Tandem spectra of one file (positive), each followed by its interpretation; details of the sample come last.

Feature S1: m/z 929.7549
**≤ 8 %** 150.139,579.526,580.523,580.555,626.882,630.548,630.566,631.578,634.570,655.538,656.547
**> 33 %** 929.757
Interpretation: Ion formula probably C59H102NaO6+. This ion alone may not settle the call. Observed at 632 s.

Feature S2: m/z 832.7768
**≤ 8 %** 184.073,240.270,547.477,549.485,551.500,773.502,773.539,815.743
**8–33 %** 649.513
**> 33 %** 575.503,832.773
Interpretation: Ion C53H102NO5+, likely [M+NH4]+ of C53H98O5; structure open. Likely class: Glycerolipids. Observed at 642 s.
Annotated peaks: m/z 832.773 precursor; m/z 575.503 C37H67O4+; m/z 549.485 C35H65O4+

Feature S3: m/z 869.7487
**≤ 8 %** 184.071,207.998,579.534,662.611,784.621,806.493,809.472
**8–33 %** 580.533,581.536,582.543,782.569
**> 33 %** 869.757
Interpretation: Ion formula probably C54H102NaO6+. This ion alone may not settle the call. Observed at 643 s.

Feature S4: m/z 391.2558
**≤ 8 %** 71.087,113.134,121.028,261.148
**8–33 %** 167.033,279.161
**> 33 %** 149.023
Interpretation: Ranked ion formulas (unconfirmed): C22H35N2O4+ 0.15. Observed at 663 s.

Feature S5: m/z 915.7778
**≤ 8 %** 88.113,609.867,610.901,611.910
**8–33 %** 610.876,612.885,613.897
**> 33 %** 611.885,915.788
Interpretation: Ion formula C56H108KO6+; adduct and structure open. This ion alone may not settle the call. Observed at 669 s.

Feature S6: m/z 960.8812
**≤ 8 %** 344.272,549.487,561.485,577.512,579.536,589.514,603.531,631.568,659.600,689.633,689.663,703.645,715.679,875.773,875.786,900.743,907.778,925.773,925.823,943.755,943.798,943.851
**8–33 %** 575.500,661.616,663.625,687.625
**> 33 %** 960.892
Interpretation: Ion formula probably C61H116NO6+. What was isolated is the M+2 isotope of that ion. Observed at 678 s.

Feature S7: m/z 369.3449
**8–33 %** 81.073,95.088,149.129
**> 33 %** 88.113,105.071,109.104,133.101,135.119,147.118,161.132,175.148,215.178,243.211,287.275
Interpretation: Low-mass fragments fit 161.132 C12H17+, 147.118 C11H15+, 133.101 C10H13+, 105.071 C8H9+, 88.113 C5H14N+. Ranked ion formulas (unconfirmed): C22H45N2O2+ 0.28. Observed at 681 s.

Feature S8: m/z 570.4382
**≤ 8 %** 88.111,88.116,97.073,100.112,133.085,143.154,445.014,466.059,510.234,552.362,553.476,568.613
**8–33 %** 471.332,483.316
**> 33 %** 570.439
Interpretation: Low-mass fragments fit 143.154 C8H19N2+, 100.112 C6H14N+. Observed at 682 s.

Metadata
Source: Rattus norvegicus
Treatment: rest (no exercise)
Strain: low capacity runner (LCR)
Material: isolated skeletal muscle mitochondria (gastrocnemius)
Method: positive mode
Project: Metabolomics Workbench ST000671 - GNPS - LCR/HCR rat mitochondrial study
